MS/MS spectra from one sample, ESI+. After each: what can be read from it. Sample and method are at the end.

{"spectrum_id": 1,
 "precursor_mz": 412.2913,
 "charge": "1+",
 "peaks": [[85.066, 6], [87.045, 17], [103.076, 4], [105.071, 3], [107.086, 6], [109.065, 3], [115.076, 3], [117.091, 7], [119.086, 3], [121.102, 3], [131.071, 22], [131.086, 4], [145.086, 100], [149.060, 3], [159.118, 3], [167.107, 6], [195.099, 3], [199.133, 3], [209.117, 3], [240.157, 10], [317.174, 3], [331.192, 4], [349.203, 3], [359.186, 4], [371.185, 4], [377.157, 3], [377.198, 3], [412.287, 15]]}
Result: Likely formula C19H38O8 ([M+NH4]+, ion C19H42NO8+). This scan alone may not settle the call. Retention time: 466 s.
Chance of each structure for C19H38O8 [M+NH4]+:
  CCCCOCCOCCOCCOCCOCCOCCC(=O)OCC (33%)
  CCC(C)COCCOCCOCCOCCOCCOCCC(=O)OC (3%)
  none of these (64%)
Fragment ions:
  m/z 85.066 C5H9O+
  m/z 87.045 C4H7O2+
  m/z 107.086 C8H11+
  m/z 117.091 C6H13O2+
  m/z 131.071 C6H11O3+
  m/z 145.086 C7H13O3+
  m/z 167.107 C10H15O2+

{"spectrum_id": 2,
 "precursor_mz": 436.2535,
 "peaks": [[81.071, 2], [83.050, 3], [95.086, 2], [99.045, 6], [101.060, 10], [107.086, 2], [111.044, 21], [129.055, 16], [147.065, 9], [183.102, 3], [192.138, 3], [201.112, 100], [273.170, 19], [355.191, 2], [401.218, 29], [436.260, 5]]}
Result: [M+NH4]+ of C20H34O9; probably (AA-BD)2 linear, O=C(O)CCCCC(=O)OCCCCOC(=O)CCCCC(=O)OCCCCO or a near isomer. Retention time: 469 s.
Chance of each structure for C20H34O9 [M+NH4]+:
  (AA-BD)2 linear, O=C(O)CCCCC(=O)OCCCCOC(=O)CCCCC(=O)OCCCCO (11%)
  O=C(O)CCCCC(=O)OCCCCOCCCCOC(=O)CCCCC(=O)O (in silico) (3%)
  none of these (86%)
Fragment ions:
  m/z 99.045 C5H7O2+
  m/z 101.060 C5H9O2+
  m/z 111.044 C6H7O2+
  m/z 129.055 C6H9O3+
  m/z 147.065 C6H11O4+
  m/z 201.112 C10H17O4+
  m/z 273.170 C14H25O5+
  m/z 401.218 C20H33O8+ loss of H2O + NH3
  m/z 436.260 precursor

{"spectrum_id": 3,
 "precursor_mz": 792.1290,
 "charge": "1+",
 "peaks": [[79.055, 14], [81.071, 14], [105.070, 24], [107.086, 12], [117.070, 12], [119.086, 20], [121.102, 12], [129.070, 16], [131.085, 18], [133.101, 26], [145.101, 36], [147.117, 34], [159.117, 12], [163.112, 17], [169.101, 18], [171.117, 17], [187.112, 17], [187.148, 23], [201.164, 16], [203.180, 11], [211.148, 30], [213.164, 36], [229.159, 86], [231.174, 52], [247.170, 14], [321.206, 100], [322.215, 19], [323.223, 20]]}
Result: By mass alone: 171.117 C13H15+, 169.101 C13H13+, 163.112 C11H15O+, 159.117 C12H15+, 147.117 C11H15+, 145.101 C11H13+, 129.070 C10H9+, 121.102 C9H13+, 119.086 C9H11+, 117.070 C9H9+, 107.086 C8H11+, 105.070 C8H9+, 81.071 C6H9+, 79.055 C6H7+. Retention time: 473 s.

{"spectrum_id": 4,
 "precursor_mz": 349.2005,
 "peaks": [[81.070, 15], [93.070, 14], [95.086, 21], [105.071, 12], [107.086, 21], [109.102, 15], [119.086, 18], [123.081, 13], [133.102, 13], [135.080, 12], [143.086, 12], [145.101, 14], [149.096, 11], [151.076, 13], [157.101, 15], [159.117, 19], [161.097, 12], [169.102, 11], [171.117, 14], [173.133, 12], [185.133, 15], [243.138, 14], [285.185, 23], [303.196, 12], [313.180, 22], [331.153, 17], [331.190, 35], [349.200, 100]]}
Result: Likely formula C20H28O5 ([M+H]+, ion C20H29O5+). Retention time: 475 s.
Fragment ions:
  m/z 81.070 C6H9+
  m/z 93.070 C7H9+
  m/z 95.086 C7H11+
  m/z 105.071 C8H9+
  m/z 107.086 C8H11+
  m/z 109.102 C8H13+
  m/z 119.086 C9H11+
  m/z 123.081 C8H11O+
  m/z 133.102 C10H13+
  m/z 135.080 C9H11O+
  m/z 143.086 C11H11+
  m/z 145.101 C11H13+
  m/z 149.096 C10H13O+
  m/z 151.076 C9H11O2+
  m/z 157.101 C12H13+
  m/z 159.117 C12H15+
  m/z 161.097 C11H13O+
  m/z 169.102 C13H13+
  m/z 171.117 C13H15+
  m/z 173.133 C13H17+
  m/z 185.133 C14H17+
  m/z 243.138 C16H19O2+
  m/z 303.196 C19H27O3+ loss of CH2O2
  m/z 313.180 C20H25O3+ loss of 2 H2O
  m/z 349.200 precursor

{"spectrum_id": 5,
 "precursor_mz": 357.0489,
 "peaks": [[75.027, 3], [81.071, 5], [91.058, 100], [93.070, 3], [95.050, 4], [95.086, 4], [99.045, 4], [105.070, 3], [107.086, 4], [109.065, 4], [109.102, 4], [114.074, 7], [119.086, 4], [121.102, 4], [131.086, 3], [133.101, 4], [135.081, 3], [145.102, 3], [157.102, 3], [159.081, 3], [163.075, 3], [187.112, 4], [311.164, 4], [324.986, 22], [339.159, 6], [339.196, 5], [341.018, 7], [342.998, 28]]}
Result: Tentative formulas, best first: C15H18ClN2O2S2+, score 0.11. By mass alone: 81.071 C6H9+. Retention time: 478 s.

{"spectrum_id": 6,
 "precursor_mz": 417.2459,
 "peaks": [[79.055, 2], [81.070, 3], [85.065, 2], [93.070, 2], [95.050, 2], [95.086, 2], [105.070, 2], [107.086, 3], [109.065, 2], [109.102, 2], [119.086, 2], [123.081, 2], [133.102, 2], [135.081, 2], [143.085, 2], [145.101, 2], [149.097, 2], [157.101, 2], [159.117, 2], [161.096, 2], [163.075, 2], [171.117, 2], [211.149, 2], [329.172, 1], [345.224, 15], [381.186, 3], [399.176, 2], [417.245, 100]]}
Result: Likely formula C19H38O8 ([M+Na]+, ion C19H38NaO8+). This ion alone may not settle the call. Retention time: 466 s.
Fragment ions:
  m/z 79.055 C6H7+
  m/z 81.070 C6H9+
  m/z 85.065 C5H9O+
  m/z 93.070 C7H9+
  m/z 95.050 C6H7O+
  m/z 95.086 C7H11+
  m/z 105.070 C8H9+
  m/z 107.086 C8H11+
  m/z 109.065 C7H9O+
  m/z 109.102 C8H13+
  m/z 119.086 C9H11+
  m/z 123.081 C8H11O+
  m/z 133.102 C10H13+
  m/z 135.081 C9H11O+
  m/z 143.085 C11H11+
  m/z 145.101 C11H13+
  m/z 149.097 C10H13O+
  m/z 157.101 C12H13+
  m/z 159.117 C12H15+
  m/z 161.096 C11H13O+
  m/z 163.075 C10H11O2+
  m/z 171.117 C13H15+
  m/z 211.149 C16H19+
  m/z 417.245 precursor

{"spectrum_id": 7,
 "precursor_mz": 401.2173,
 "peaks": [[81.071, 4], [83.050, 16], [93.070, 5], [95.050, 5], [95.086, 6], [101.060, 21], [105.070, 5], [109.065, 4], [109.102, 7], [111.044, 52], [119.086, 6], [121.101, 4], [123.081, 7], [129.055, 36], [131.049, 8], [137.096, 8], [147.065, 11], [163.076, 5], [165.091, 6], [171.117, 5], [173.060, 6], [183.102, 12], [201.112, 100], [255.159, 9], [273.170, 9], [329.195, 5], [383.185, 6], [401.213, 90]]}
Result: Possibly a dimer of the ion at 201.112. Tentative formulas, best first: C20H33O8+, score 0.88. Top candidate: [M+H]+ of C20H32O8. Assuming C20H33O8+: assigned ions: 273.170 C14H25O5+, 255.159 C14H23O4+, 201.112 C10H17O4+, 183.102 C10H15O3+, 173.060 C11H9O2+, 171.117 C13H15+, 165.091 C10H13O2+, 163.076 C10H11O2+, 147.065 C6H11O4+, 137.096 C9H13O+, 131.049 C9H7O+, 129.055 C6H9O3+, 123.081 C8H11O+, 121.101 C9H13+, 119.086 C9H11+, 111.044 C6H7O2+, 109.102 C8H13+, 109.065 C7H9O+, 105.070 C8H9+, 101.060 C5H9O2+, 95.086 C7H11+, 95.050 C6H7O+, 93.070 C7H9+, 83.050 C5H7O+, 81.071 C6H9+. Retention time: 459 s.

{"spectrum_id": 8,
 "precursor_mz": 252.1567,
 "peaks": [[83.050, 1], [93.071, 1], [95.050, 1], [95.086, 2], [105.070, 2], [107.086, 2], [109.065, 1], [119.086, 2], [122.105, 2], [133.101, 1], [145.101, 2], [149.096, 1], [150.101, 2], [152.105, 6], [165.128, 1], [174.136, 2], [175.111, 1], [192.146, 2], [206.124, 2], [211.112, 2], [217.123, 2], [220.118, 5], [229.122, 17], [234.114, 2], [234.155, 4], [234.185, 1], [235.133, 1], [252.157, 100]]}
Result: By mass alone: 95.086 C7H11+, 83.050 C5H7O+. Retention time: 468 s.

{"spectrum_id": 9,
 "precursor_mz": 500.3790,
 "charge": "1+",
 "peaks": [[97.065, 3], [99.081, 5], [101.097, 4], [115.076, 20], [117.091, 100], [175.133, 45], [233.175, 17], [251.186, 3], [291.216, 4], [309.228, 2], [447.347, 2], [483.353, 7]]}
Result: [M+NH4]+ of C24H50O9, probably PPG (8), CC(O)COC(C)COC(C)COC(C)COC(C)COC(C)COC(C)COC(C)CO. Likely class: Organooxygen compounds. Retention time: 475 s.
Chance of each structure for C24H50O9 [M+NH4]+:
  PPG (8), CC(O)COC(C)COC(C)COC(C)COC(C)COC(C)COC(C)COC(C)CO (77%)
  OCCCOCCCOCCCOCCCOCCCOCCCOCCCOCCCO (5%)
  CC(O)COC(C)COC(C)COC(C)COCC(C)OCC(C)OCC(C)OCC(C)O (4%)
  none of these (14%)
Fragment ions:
  m/z 99.081 C6H11O+
  m/z 101.097 C6H13O+
  m/z 115.076 C6H11O2+
  m/z 117.091 C6H13O2+
  m/z 175.133 C9H19O3+
  m/z 233.175 C12H25O4+
  m/z 483.353 C24H51O9+ loss of NH3

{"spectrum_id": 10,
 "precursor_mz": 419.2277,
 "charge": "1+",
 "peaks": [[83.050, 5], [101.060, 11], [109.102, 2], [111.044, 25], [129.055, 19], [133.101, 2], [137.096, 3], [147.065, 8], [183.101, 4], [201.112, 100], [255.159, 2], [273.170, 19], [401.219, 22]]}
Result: [M+H]+ of C20H34O9; probably (AA-BD)2 linear, O=C(O)CCCCC(=O)OCCCCOC(=O)CCCCC(=O)OCCCCO or a near isomer. Retention time: 463 s.
Chance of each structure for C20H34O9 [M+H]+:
  (AA-BD)2 linear, O=C(O)CCCCC(=O)OCCCCOC(=O)CCCCC(=O)OCCCCO (18%)
  none of these (82%)
Fragment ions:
  m/z 83.050 C5H7O+
  m/z 101.060 C5H9O2+
  m/z 111.044 C6H7O2+
  m/z 129.055 C6H9O3+
  m/z 147.065 C6H11O4+
  m/z 201.112 C10H17O4+
  m/z 273.170 C14H25O5+
  m/z 401.219 C20H33O8+ loss of H2O

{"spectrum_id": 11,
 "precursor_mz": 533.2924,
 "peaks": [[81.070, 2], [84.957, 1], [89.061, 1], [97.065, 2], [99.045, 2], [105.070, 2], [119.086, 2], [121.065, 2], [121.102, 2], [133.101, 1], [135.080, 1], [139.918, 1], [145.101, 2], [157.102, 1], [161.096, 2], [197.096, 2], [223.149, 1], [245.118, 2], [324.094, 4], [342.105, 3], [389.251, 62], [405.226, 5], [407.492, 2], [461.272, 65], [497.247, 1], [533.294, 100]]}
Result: Likely formula C24H46O11 ([M+Na]+, ion C24H46NaO11+). Retention time: 471 s.
Fragment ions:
  m/z 389.251 C18H38NaO7+
  m/z 461.272 C21H42NaO9+ loss of C3H4O2
  m/z 533.294 precursor

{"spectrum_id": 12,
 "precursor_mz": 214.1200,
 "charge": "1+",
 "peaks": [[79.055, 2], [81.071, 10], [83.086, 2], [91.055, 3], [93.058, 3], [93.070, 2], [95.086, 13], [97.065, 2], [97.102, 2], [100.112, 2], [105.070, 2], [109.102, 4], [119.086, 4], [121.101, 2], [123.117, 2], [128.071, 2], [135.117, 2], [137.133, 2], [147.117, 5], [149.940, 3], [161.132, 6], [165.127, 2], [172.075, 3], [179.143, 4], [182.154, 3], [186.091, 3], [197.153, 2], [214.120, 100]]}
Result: Tentative composition C12H17NNaO+. Retention time: 467 s.
Fragment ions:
  m/z 79.055 C6H7+
  m/z 81.071 C6H9+
  m/z 83.086 C6H11+
  m/z 91.055 C7H7+
  m/z 93.058 C6H7N+•
  m/z 93.070 C7H9+
  m/z 95.086 C7H11+
  m/z 97.065 C6H9O+
  m/z 97.102 C7H13+
  m/z 100.112 C6H14N+
  m/z 105.070 C8H9+
  m/z 109.102 C8H13+
  m/z 119.086 C9H11+ loss of C3H6NNaO
  m/z 121.101 C9H13+ loss of C3H4NNaO
  m/z 123.117 C9H15+ loss of C3H2NNaO
  m/z 135.117 C10H15+ loss of C2H2NNaO
  m/z 137.133 C10H17+ loss of C2NNaO
  m/z 147.117 C11H15+ loss of CH2NNaO
  m/z 161.132 C12H17+ loss of NNaO
  m/z 165.127 C11H17O+ loss of CNNa
  m/z 214.120 precursor

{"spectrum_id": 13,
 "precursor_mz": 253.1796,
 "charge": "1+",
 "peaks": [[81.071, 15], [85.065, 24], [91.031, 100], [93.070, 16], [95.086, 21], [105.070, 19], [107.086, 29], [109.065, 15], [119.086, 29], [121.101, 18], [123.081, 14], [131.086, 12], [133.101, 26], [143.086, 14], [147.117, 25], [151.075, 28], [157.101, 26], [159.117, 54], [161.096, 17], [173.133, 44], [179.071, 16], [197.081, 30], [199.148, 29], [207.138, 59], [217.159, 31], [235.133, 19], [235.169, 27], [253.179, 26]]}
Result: Likely formula C15H24O3 ([M+H]+, ion C15H25O3+). Retention time: 479 s.
Fragment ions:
  m/z 81.071 C6H9+
  m/z 85.065 C5H9O+
  m/z 93.070 C7H9+
  m/z 95.086 C7H11+
  m/z 105.070 C8H9+
  m/z 107.086 C8H11+
  m/z 109.065 C7H9O+
  m/z 119.086 C9H11+
  m/z 121.101 C9H13+
  m/z 123.081 C8H11O+
  m/z 131.086 C10H11+
  m/z 133.101 C10H13+
  m/z 147.117 C11H15+
  m/z 151.075 C9H11O2+
  m/z 157.101 C12H13+ loss of C3H12O3
  m/z 159.117 C12H15+ loss of C3H10O3
  m/z 173.133 C13H17+ loss of C2H8O3
  m/z 199.148 C15H19+ loss of 3 H2O
  m/z 207.138 C13H19O2+ loss of C2H6O
  m/z 217.159 C15H21O+ loss of 2 H2O
  m/z 235.169 C15H23O2+ loss of H2O
  m/z 253.179 precursor

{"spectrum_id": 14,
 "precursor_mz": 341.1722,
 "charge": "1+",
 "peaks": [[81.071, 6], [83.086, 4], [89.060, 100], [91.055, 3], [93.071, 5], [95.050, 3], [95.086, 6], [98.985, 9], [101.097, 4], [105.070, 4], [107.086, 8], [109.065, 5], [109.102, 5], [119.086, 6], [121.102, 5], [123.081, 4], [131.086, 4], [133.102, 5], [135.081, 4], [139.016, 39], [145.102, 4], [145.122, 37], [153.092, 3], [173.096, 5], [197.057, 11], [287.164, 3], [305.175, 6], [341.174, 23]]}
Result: Tentative composition C14H30O7P+. Retention time: 458 s.
Fragment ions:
  m/z 81.071 C6H9+
  m/z 83.086 C6H11+
  m/z 89.060 C4H9O2+
  m/z 93.071 C7H9+
  m/z 95.086 C7H11+
  m/z 98.985 H4O4P+
  m/z 101.097 C6H13O+
  m/z 107.086 C8H11+
  m/z 109.065 C7H9O+
  m/z 109.102 C8H13+
  m/z 119.086 C9H11+
  m/z 121.102 C9H13+
  m/z 123.081 C8H11O+
  m/z 133.102 C10H13+
  m/z 139.016 C3H8O4P+
  m/z 145.122 C8H17O2+
  m/z 173.096 C12H13O+
  m/z 197.057 C6H14O5P+
  m/z 341.174 precursor

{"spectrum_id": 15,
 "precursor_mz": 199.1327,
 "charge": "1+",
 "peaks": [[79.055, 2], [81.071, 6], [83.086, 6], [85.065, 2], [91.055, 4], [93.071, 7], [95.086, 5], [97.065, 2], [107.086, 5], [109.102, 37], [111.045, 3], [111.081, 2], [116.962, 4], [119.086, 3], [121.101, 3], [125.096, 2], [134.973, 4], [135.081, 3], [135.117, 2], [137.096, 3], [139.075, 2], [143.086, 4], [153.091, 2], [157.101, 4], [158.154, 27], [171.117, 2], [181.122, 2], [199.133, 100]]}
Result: Likely formula C11H18O3 ([M+H]+, ion C11H19O3+). Retention time: 476 s.
Fragment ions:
  m/z 79.055 C6H7+
  m/z 81.071 C6H9+
  m/z 83.086 C6H11+
  m/z 85.065 C5H9O+
  m/z 91.055 C7H7+
  m/z 93.071 C7H9+
  m/z 95.086 C7H11+
  m/z 97.065 C6H9O+
  m/z 107.086 C8H11+ loss of C3H8O3
  m/z 109.102 C8H13+ loss of C3H6O3
  m/z 111.045 C6H7O2+ loss of C5H12O
  m/z 111.081 C7H11O+ loss of C4H8O2
  m/z 119.086 C9H11+ loss of C2H8O3
  m/z 121.101 C9H13+ loss of C2H6O3
  m/z 125.096 C8H13O+ loss of C3H6O2
  m/z 135.081 C9H11O+ loss of C2H8O2
  m/z 135.117 C10H15+ loss of CH2O2 + H2O
  m/z 137.096 C9H13O+ loss of C2H6O2
  m/z 139.075 C8H11O2+ loss of C3H8O
  m/z 153.091 C9H13O2+ loss of C2H6O
  m/z 181.122 C11H17O2+ loss of H2O
  m/z 199.133 precursor

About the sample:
Source given for the study: environmental samples
MS platform: Q Exactive
Preparation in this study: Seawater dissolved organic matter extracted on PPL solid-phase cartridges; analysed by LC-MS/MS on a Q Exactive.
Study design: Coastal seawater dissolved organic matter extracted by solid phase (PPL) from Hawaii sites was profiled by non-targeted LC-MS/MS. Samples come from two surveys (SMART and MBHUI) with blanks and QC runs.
Run details: extract: PPL solid phase extraction; setting: coastal survey (SMART); material: seawater dissolved organic matter (PPL extract)
Title: Hawaii SMART and MBHUI coastal survey by LC-MS/MS
Repository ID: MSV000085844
